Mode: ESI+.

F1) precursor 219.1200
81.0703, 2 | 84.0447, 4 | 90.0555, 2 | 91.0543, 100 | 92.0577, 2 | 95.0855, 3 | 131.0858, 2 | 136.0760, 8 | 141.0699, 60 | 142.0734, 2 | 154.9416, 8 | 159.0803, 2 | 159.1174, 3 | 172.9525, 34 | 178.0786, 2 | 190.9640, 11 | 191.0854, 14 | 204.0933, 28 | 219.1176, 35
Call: Fragments with one fitting formula: 136.0760 C8H10NO+, 91.0543 C7H7+. Formula: undetermined. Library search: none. RT 4.3 min.

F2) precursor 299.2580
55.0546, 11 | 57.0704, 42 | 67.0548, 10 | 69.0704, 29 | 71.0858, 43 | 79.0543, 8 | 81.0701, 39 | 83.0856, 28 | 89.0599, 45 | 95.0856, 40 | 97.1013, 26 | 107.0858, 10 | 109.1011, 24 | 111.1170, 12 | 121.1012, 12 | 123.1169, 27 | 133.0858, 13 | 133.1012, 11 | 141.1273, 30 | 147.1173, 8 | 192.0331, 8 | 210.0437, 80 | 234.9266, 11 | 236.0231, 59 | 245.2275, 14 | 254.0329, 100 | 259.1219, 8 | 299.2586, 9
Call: C18H35O3+; most likely C18H34O3 as [M+H]+. No structure assigned. (p = 0.74). RT 4.5 min.
Assigned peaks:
299.2586: C18H35O3+ precursor
245.2275: C18H29+ loss of 3 H2O
147.1173: C11H15+
141.1273: C9H17O+
133.1012: C10H13+
123.1169: C9H15+
121.1012: C9H13+
111.1170: C8H15+
109.1011: C8H13+
107.0858: C8H11+
97.1013: C7H13+
95.0856: C7H11+
83.0856: C6H11+
81.0701: C6H9+
79.0543: C6H7+
71.0858: C5H11+
69.0704: C5H9+
67.0548: C5H7+
57.0704: C4H9+
55.0546: C4H7+
Structure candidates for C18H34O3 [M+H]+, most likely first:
10% FA 18:1+1O, CCCCCCCCC1OC1CCCCCCCC(=O)O
4% 10-Oxooctadecanoic acid, CCCCCCCCC(=O)CCCCCCCCC(=O)O
86% none of these

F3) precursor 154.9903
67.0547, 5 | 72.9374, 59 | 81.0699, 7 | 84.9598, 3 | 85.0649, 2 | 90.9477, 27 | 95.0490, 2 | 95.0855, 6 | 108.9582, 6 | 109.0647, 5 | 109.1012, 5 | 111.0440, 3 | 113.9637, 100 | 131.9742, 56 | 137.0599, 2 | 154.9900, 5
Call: Reads as inorganic or metal-containing ion. (p = 0.80). RT 4.2 min.

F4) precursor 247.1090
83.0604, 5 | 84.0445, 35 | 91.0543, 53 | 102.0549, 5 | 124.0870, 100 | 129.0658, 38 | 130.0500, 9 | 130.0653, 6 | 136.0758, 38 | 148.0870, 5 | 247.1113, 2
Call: Likely Antineoplaston A10, O=C1CCC(NC(=O)Cc2ccccc2)C(=O)N1 (C13H14N2O3, [M+H]+). (p = 0.78). RT 4.5 min.
Assigned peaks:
136.0758: C8H10NO+ from *NC(=O)Cc1ccccc1
130.0653: C9H8N+
130.0500: C5H8NO3+
129.0658: C5H9N2O2+ from *NC1CCC(=O)NC1=O
102.0549: C4H8NO2+
91.0543: C7H7+ benzyl/tropylium
84.0445: C4H6NO+
83.0604: C4H7N2+
Structure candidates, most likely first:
78% Antineoplaston A10, O=C1CCC(NC(=O)Cc2ccccc2)C(=O)N1 as [M+H]+
14% Phenylacetylglutamine, NC(=O)CCC(NC(=O)Cc1ccccc1)C(=O)O as [M+H-H2O]+
8% none of these

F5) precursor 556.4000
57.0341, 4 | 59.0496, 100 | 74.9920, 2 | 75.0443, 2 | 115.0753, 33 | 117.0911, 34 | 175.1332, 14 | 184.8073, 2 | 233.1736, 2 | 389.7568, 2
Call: Candidate ion formulas, none certain: C34H54NO5+ (score 0.87, explains 69%). If C34H54NO5+: main product ions: 175.1332 C9H19O3+, 117.0911 C6H13O2+, 115.0753 C6H11O2+, 59.0496 C3H7O+, 57.0341 C3H5O+. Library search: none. RT 4.3 min.

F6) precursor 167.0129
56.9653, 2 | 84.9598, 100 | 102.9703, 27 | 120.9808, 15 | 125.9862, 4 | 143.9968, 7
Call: Reads as inorganic or metal-containing ion. (p = 0.80). RT 4.6 min.

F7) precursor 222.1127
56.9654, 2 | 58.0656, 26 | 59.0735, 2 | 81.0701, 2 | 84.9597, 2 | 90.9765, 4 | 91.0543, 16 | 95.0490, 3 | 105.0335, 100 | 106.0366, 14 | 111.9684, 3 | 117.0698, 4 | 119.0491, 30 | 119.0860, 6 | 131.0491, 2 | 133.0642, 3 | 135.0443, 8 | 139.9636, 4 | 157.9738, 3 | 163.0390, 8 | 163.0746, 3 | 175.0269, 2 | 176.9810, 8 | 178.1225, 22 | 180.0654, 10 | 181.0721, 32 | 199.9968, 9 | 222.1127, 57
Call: The ion is C12H16NO3+. A better scan would help confirm this. (p = 0.98). RT 4.3 min.
Assigned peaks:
222.1127: C12H16NO3+ precursor
180.0654: C9H10NO3+ loss of C3H6
178.1225: C11H16NO+ loss of CO2
163.0390: C9H7O3+ loss of C3H9N
135.0443: C8H7O2+ loss of C4H9NO
119.0860: C9H11+
119.0491: C8H7O+
105.0335: C7H5O+
91.0543: C7H7+
58.0656: C3H8N+
Structure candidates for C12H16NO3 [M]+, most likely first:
9% C[N+](C)(C)CC(=O)c1ccc(C(=O)O)cc1 (in silico)
9% C[N+](C)(C)C(C(=O)O)C(=O)c1ccccc1 (in silico)
82% none of these

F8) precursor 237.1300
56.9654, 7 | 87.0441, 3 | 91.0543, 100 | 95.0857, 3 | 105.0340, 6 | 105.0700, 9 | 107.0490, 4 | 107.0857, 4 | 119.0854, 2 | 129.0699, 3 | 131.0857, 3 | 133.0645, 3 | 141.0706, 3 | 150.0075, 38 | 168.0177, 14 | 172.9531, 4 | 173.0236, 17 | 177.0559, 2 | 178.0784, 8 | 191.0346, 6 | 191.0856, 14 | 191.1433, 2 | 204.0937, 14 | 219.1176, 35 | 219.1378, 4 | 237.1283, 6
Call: C17H17O+; most likely C17H16O as [M+H]+. No structure assigned. (p = 0.83). RT 4.4 min.
Assigned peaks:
237.1283: C17H17O+ precursor
219.1176: C17H15+ loss of H2O
204.0937: C16H12+•
191.0856: C15H11+ loss of C2H6O
105.0700: C8H9+
105.0340: C7H5O+
91.0543: C7H7+

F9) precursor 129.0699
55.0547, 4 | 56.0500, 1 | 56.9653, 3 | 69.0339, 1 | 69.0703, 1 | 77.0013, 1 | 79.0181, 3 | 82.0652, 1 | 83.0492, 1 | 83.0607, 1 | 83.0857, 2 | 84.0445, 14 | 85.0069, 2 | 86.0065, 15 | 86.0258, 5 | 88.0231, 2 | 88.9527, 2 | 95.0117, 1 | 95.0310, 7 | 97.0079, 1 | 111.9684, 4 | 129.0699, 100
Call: Tentative composition C10H9+. RT 4.5 min.

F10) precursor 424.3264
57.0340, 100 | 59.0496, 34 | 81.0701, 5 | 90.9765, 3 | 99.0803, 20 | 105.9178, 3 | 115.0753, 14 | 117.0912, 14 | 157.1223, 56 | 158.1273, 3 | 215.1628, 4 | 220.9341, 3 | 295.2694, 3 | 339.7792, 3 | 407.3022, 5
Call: [M+NH4]+ of C21H42O7; best candidate, uncertain: C=CCOCC(C)OCC(C)OCC(C)OCC(C)OCC(C)OCC(C)O. Likely class: Organooxygen compounds. (p = 0.61). RT 4.5 min.
Assigned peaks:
407.3022: C21H43O7+ loss of NH3
157.1223: C9H17O2+
117.0912: C6H13O2+
115.0753: C6H11O2+
99.0803: C6H11O+
81.0701: C6H9+
59.0496: C3H7O+
57.0340: C3H5O+
Structure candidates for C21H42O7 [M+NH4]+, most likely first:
61% C=CCOCC(C)OCC(C)OCC(C)OCC(C)OCC(C)OCC(C)O
3% C=CCOC(C)COC(C)COC(C)COC(C)COC(C)COC(C)CO (in silico)
36% none of these

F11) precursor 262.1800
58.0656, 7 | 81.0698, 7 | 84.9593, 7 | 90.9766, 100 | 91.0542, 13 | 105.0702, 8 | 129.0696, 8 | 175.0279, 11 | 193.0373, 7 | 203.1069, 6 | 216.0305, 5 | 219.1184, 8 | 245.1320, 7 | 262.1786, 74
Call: Fragments with one fitting formula: 129.0696 C10H9+, 105.0702 C8H9+, 91.0542 C7H7+, 81.0698 C6H9+, 58.0656 C3H8N+. Formula: undetermined. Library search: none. RT 4.2 min.

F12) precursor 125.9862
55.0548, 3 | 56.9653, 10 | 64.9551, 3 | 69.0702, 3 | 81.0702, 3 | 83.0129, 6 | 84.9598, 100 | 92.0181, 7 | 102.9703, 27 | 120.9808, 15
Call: Probably not a sample metabolite as such: calcium adduct ion, CaC3H4NO2+. (p = 0.65). RT 4.5 min.

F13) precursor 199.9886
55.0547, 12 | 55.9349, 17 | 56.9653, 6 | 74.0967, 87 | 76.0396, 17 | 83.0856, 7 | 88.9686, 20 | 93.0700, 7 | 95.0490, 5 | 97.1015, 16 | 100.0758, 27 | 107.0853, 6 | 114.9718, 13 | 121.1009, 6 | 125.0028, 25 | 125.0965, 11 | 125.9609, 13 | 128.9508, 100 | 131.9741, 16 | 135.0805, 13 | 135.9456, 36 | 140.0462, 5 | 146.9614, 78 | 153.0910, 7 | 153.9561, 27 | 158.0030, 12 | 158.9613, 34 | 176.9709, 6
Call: Reads as inorganic or metal-containing ion. (p = 0.80). RT 4.3 min.

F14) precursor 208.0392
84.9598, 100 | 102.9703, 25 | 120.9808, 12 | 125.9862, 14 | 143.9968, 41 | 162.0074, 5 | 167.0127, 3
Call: Probably not a sample metabolite as such: calcium adduct ion, CaC7H10N3O2+. (p = 0.80). RT 4.5 min.

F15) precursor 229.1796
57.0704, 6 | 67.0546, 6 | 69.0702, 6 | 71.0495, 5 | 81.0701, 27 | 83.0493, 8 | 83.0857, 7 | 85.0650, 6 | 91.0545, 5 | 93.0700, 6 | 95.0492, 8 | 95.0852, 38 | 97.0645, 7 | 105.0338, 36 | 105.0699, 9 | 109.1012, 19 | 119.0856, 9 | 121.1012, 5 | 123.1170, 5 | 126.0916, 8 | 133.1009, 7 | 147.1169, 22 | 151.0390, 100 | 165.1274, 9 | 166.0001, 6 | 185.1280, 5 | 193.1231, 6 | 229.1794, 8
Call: C13H25O3+; most likely C13H24O3 as [M+H]+. No structure assigned. RT 4.3 min.

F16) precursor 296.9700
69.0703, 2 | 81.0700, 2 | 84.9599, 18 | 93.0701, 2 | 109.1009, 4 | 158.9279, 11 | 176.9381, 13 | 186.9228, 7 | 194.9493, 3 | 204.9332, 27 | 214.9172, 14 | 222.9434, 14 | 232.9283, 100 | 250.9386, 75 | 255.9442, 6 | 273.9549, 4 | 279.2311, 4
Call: Reads as inorganic or metal-containing ion. (p = 0.80). RT 4.5 min.

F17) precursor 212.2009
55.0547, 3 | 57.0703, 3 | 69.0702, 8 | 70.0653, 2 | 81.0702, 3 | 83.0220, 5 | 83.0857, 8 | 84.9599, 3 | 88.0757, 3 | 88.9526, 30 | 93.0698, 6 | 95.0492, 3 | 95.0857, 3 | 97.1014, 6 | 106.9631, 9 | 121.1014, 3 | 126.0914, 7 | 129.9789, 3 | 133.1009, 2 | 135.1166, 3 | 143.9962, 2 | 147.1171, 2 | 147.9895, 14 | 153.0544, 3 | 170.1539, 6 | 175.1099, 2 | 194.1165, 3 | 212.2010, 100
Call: C13H26NO+; most likely C13H25NO as [M+H]+. No structure assigned. RT 4.5 min.

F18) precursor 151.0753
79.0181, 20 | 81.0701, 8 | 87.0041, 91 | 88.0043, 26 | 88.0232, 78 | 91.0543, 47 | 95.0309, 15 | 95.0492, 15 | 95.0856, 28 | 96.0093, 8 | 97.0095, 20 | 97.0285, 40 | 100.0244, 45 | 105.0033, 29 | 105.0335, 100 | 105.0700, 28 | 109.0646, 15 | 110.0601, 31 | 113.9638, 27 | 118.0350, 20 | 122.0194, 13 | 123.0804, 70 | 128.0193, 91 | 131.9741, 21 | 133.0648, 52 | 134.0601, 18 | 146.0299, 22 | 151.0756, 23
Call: C9H11O2+; most likely C9H10O2 as [M+H]+. No structure assigned. RT 4.3 min.

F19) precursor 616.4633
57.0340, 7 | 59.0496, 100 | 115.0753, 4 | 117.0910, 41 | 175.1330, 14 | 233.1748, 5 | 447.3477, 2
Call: Likely PPG (10), CC(O)COC(C)COC(C)COC(C)COC(C)COC(C)COC(C)COC(C)COC(C)COC(C)CO (C30H62O11, [M+NH4]+). (p = 0.81). RT 4.4 min.
Assigned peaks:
233.1748: C12H25O4+
175.1330: C9H19O3+
117.0910: C6H13O2+
59.0496: C3H7O+
57.0340: C3H5O+
Structure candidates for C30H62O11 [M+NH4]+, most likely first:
81% PPG (10), CC(O)COC(C)COC(C)COC(C)COC(C)COC(C)COC(C)COC(C)COC(C)COC(C)CO
6% CC(O)COC(C)COC(C)COC(C)COC(C)COCC(C)OCC(C)OCC(C)OCC(C)OCC(C)O
13% none of these

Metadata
Acquired on: Q Exactive
Sample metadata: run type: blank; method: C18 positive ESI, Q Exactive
Project: Amerindians UrbanizationGradient
Tags: feces, urine, skin, urban
